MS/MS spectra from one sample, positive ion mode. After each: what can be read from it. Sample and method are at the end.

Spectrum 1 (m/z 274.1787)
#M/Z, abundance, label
146.067, 51, 
159.067, 235, 
162.059, 76, 
168.094, 54, 
172.070, 93, 
173.089, 46, 
175.064, 1000, 
176.066, 66, 
178.055, 51, 
186.057, 213, 
188.078, 112, 
189.082, 71, 
190.092, 54, 
192.065, 56, 
200.071, 71, 
202.090, 105, 
212.028, 66, 
214.089, 81, 
216.104, 61, C13H14NO2+ (loss of C4H10)
228.115, 44, 
272.199, 369, 
274.181, 501, precursor
What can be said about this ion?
Likely formula C17H23NO2 ([M+H]+, ion C17H24NO2+). This scan alone may not settle the call. Estimated probability 0.72. Elutes at 468 s.
Chance of each structure for C17H23NO2 [M+H]+: 1-hydroxy-2-octylquinolin-4-one, CCCCCCCCc1cc(=O)c2ccccc2n1O: 0.11; 3-hydroxy-2-octyl-1H-quinolin-4-one, CCCCCCCCc1nc2ccccc2c(O)c1O (in silico): 0.05; 2-heptyl-1-methoxy-4(1H)-quinolinone, CCCCCCCc1cc(=O)c2ccccc2n1OC: 0.05; not listed: 0.79

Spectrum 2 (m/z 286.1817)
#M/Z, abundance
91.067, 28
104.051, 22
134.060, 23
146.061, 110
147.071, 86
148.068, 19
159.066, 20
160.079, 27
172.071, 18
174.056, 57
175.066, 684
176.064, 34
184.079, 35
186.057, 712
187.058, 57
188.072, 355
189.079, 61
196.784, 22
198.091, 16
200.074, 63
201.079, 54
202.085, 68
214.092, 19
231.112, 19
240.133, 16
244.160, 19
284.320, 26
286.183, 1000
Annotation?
Likely calcium adduct ion: CaC15H29NNa+. Estimated probability 0.79. Elutes at 484 s.

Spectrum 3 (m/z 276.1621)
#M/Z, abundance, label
118.072, 82, 
130.060, 58, 
146.056, 96, 
147.067, 144, 
148.076, 48, C9H10NO+
174.083, 58, 
175.065, 1000, 
176.069, 42, 
178.054, 48, 
186.060, 48, 
188.068, 180, 
200.069, 74, 
202.090, 82, 
202.166, 58, 
212.017, 78, 
216.120, 40, 
222.007, 42, 
228.117, 60, 
230.115, 54, 
256.063, 60, 
274.175, 254, 
276.161, 112, precursor
Which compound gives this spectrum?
Ion formula probably C16H22NO3+. Estimated probability 0.67. Elutes at 491 s.

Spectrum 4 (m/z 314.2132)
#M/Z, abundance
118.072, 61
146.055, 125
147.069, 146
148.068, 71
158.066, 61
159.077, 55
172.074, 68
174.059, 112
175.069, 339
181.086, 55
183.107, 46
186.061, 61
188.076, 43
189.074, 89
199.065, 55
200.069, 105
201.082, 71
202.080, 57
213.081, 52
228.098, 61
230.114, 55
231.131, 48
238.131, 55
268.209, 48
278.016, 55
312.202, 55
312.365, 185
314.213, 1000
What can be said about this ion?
Ion formula probably C20H28NO2+. Elutes at 492 s.

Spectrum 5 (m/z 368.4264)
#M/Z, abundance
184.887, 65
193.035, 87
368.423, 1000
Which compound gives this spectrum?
Ion formula probably C25H54N+. This scan alone may not settle the call. Elutes at 506 s.

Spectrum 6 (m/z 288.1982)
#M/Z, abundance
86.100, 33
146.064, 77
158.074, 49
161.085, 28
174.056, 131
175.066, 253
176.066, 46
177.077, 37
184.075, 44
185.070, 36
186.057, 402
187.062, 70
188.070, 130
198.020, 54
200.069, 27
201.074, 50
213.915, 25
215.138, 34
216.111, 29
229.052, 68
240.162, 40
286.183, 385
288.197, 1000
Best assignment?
Likely calcium adduct ion: CaC17H30N+. Estimated probability 0.56. Elutes at 509 s.

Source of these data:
Organism or sample type: Pseudomonas aeruginosa
Acquired on: microTOF LC
Study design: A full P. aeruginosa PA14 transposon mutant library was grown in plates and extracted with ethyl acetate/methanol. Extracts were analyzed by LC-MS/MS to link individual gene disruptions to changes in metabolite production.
Strain: PA14
Genotype: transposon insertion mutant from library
Extract: ethyl acetate/methanol
Dataset: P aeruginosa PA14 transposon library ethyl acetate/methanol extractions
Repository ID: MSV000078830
